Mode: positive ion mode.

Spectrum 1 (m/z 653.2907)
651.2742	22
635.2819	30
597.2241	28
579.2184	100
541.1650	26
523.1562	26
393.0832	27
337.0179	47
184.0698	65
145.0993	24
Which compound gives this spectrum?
Losses from the precursor: H2O to 635.2819. Candidate ion formulas, none certain: C31H45N2O13+ (score 0.28, explains 91%). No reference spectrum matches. Retention time: 7.9 min.

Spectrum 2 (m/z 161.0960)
161.0936	29
147.0728	15
146.0717	43
145.0652	44	C10H9O+ loss of CH4
133.0996	19
132.0527	18
131.0488	100	C9H7O+ loss of C2H6
129.0674	27
107.0471	18
105.0687	18	C8H9+ loss of C3H4O
What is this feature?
Best ion formula, uncertain: C11H13O+. May be an in-source fragment. Retention time: 6.5 min.

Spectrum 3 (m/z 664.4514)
623.0309	11
622.0275	47
585.1724	6
539.9998	8
481.3845	8
217.1432	6	C11H21O4+
185.0798	6
184.0739	100	C5H15NO4P+
135.0447	6	C8H7O2+
123.1148	6
Identity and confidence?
Best ion formula, uncertain: C34H67NO9P+. This scan alone may not settle the call. Retention time: 7.8 min.

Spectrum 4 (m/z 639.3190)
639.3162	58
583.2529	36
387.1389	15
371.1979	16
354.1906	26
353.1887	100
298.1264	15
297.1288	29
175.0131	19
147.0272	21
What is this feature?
No confident formula. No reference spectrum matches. Retention time: 8.8 min.

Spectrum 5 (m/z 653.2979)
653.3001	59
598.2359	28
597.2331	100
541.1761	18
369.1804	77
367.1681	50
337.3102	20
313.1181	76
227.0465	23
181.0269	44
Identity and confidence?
Losses from the precursor: C4H8 to 597.2331. No confident formula. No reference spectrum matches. Retention time: 8.5 min.

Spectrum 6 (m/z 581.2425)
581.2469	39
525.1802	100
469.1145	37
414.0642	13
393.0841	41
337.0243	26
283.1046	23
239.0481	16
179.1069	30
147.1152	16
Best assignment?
Losses from the precursor: C4H8 to 525.1802. No confident formula. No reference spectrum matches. Retention time: 8.4 min.

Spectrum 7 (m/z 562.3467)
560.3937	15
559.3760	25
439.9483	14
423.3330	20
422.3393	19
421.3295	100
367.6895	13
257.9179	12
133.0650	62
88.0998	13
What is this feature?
Best ion formula, uncertain: C28H53NO8P+. This scan alone may not settle the call. Retention time: 7.6 min.

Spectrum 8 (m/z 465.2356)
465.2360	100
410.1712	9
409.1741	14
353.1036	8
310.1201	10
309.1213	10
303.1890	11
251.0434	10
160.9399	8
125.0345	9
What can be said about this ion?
Best ion formula, uncertain: C25H34N2NaO5+. This ion alone may not settle the call. Retention time: 7.9 min.

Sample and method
Sample origin: Homo sapiens
Instrument: maXis
Preparation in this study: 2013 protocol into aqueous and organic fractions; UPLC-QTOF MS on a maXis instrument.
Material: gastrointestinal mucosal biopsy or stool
Method: organic extract, maXis
Title: Human dataset
